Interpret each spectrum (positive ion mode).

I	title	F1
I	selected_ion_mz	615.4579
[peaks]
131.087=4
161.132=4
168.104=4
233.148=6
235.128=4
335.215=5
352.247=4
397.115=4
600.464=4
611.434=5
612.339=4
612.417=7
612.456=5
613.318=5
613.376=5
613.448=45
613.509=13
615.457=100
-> Tentative composition C36H64NaO6+. This scan alone may not settle the call. RT 677 s.

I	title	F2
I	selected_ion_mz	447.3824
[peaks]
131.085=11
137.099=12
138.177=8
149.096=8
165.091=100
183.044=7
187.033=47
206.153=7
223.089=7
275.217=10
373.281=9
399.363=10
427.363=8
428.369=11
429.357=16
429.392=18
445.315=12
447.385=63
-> Low-mass fragments fit 149.096 C10H13O+, 131.085 C10H11+. RT 684 s.

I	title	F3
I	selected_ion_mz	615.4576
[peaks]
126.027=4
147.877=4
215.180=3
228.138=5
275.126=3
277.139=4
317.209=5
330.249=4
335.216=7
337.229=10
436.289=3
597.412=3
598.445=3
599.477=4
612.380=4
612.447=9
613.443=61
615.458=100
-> Tentative composition C36H64NaO6+. RT 673 s.

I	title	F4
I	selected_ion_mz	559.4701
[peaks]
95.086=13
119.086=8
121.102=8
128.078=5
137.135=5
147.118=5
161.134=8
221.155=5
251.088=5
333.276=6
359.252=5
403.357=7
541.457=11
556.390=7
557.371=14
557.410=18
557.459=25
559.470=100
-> Tentative composition C36H63O4+. RT 676 s.

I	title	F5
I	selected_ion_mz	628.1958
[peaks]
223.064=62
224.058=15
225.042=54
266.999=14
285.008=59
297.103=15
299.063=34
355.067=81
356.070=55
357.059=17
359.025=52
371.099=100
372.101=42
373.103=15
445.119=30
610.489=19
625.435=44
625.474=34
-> Reads as siloxane background ion. RT 679 s.

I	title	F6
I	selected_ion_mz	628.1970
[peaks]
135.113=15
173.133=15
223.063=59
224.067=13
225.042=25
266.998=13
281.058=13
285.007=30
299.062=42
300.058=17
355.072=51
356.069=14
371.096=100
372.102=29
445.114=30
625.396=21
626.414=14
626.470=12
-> Reads as siloxane background ion. RT 683 s.

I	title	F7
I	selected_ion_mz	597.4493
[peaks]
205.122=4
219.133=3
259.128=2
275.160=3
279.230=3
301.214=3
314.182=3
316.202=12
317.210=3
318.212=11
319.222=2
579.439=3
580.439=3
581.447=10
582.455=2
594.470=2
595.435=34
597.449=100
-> Tentative composition C38H61O5+. RT 671 s.

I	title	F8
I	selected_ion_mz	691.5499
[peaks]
159.118=6
185.129=6
195.134=6
227.137=6
247.171=7
279.229=5
337.253=14
355.262=100 <C24H35O2+>
356.265=31
357.267=8
373.270=11 <C24H37O3+>
637.520=19 <C42H69O4+ loss of 3 H2O>
638.508=5
639.520=5 <C38H71O7+ loss of C4H4>
655.521=6
688.483=6
688.560=5
689.490=7
-> Tentative composition C42H75O7+. This scan alone may not settle the call. RT 686 s.

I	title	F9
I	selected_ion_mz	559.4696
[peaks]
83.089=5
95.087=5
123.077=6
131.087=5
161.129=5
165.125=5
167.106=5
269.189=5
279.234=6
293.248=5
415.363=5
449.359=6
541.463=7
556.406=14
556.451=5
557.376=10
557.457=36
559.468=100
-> Tentative composition C36H63O4+. RT 684 s.

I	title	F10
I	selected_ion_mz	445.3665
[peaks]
95.084=3
111.125=2
122.071=3
137.097=2
149.095=5 <C10H13O+>
164.078=3
165.090=100 <C10H13O2+>
166.094=6
177.091=7 <C11H13O2+>
189.128=3
191.105=3
203.110=3
205.123=4 <C13H17O2+>
427.358=14
428.356=11
429.368=7
443.358=4
445.364=13 <C29H49O3+ precursor>
-> Ion C29H49O3+, likely [M+H]+ of C29H48O3; structure open. RT 673 s.
Ranked candidates for C29H48O3 [M+H]+: Cc1c(C)c2c(c(C)c1O)CC(=O)C(C)(CCCC(C)CCCC(C)CCCC(C)C)O2 0.04; Cc1c(C)c2c(c(C)c1O)CCC(C)(CCCC(C)CCCC(C)CCCC(C)C=O)O2 (in silico) 0.03; Cc1c(C)c2c(c(C)c1O)CCC(C)(CCCC(C)CCCC(C)CCCC1(C)CO1)O2 (in silico) 0.03; something else 0.90

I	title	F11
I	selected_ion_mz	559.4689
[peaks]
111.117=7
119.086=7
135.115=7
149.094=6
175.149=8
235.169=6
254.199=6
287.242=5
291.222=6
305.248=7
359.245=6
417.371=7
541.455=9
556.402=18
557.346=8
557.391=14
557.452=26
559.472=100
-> Tentative composition C36H63O4+. RT 675 s.

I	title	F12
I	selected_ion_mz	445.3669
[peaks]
131.086=5
135.121=5
141.069=4
149.101=6
160.092=4
165.090=100 <C10H13O2+>
166.091=5
193.120=7
204.108=4
216.110=4
217.116=4
328.243=4
387.220=4
409.379=5
427.355=32 <C29H47O2+ loss of H2O>
428.368=23
429.375=6
443.380=6
-> Tentative composition C29H49O3+. RT 677 s.

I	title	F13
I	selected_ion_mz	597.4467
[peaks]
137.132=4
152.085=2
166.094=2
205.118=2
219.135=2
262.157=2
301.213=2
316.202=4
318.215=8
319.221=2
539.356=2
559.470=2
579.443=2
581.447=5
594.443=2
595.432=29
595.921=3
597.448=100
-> Tentative composition C38H61O5+. This scan alone may not settle the call. RT 673 s.

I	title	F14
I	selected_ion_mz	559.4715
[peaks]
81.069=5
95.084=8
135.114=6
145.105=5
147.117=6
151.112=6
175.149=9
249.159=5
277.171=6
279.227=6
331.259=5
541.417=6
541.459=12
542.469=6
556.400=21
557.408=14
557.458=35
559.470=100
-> Tentative composition C36H63O4+. This scan alone may not settle the call. RT 673 s.

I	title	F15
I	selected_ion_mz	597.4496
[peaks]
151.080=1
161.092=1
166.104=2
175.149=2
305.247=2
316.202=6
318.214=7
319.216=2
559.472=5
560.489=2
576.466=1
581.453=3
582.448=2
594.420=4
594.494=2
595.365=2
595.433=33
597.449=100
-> Tentative composition C38H61O5+. RT 672 s.

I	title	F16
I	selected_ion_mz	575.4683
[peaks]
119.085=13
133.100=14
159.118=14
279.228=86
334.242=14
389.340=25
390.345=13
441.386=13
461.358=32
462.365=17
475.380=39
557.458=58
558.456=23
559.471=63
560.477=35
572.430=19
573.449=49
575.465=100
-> Precursor loses H2O to 557.458. Low-mass fragments fit 133.100 C10H13+, 119.085 C9H11+. RT 684 s.

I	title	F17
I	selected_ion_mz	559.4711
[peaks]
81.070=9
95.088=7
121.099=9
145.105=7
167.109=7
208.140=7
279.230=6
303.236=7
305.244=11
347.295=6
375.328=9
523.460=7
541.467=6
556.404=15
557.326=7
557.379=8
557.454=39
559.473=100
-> Tentative composition C36H63O4+. RT 685 s.

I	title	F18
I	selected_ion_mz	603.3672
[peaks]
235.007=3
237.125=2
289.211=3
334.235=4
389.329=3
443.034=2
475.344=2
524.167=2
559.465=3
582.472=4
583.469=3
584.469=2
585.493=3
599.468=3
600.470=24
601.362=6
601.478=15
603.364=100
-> No annotation. RT 674 s.

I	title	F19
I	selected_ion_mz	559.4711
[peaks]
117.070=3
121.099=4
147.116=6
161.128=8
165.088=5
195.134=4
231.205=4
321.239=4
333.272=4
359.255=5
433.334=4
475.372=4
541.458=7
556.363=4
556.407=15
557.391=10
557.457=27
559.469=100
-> Tentative composition C36H63O4+. RT 674 s.

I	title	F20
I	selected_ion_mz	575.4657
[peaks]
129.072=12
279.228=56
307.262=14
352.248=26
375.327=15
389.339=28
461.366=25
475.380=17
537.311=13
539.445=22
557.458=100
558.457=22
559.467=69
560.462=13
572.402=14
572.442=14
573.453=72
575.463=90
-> Tentative composition C36H63O5+. RT 685 s.

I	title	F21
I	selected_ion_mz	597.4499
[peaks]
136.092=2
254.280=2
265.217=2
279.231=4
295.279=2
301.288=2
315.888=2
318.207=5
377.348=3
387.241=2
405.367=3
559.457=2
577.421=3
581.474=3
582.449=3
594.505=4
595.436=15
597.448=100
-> Tentative composition C38H61O5+. This scan alone may not settle the call. RT 683 s.

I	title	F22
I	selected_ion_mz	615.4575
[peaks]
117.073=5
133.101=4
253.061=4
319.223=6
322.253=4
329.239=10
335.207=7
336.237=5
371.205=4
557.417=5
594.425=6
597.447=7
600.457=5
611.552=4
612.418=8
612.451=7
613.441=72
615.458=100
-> Tentative composition C36H64NaO6+. RT 676 s.

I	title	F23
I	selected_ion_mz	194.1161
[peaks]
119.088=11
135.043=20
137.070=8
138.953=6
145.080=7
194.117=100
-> The ion is C11H16NO2+. RT 671 s.

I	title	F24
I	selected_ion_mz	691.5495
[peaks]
121.098=5
147.122=7
185.133=5 <C14H17+>
245.152=5 <C16H21O2+>
247.167=8
337.250=8 <C24H33O+>
355.262=100 <C24H35O2+>
356.266=33
357.267=9
373.270=7 <C24H37O3+>
374.275=6
637.515=25 <C42H69O4+ loss of 3 H2O>
638.520=7
655.531=13 <C42H71O5+ loss of 2 H2O>
656.525=8
688.561=9
689.490=9
689.532=11
-> Ion C42H75O7+, likely [M+H]+ of C42H74O7; structure open. RT 684 s.
Ranked candidates for C42H74O7 [M+H]+: CCCCCCC(O)CCCCCCCCCCC(=O)OC1CCC2(C)C(C1)CC(O)C1C2CC(O)C2(C)C(C(C)CCC(=O)O)CCC12 (in silico) 0.13; CC(CCC(=O)OCCCCCCCCCCCCCCCCCC(=O)O)C1CCC2C3C(O)CC4CC(O)CCC4(C)C3CC(O)C12C (in silico) 0.06; something else 0.81

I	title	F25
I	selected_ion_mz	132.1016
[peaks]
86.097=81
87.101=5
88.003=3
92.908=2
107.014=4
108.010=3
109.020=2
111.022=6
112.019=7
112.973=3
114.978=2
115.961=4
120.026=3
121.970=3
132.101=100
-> The ion is C6H14NO2+. This scan alone may not settle the call. RT 686 s.

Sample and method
Organism: Mus musculus
MS platform: maXis
This injection: time: 5 months; genotype: Iga knockout; extract: ethanol-water (9:1); method: reverse phase C18, ESI positive, maXis Impact HD; antibiotics: none; treatment: high-fat diet; strain: FVB; health: FVB, NASH driven HCC, no IgA; material: feces
Title: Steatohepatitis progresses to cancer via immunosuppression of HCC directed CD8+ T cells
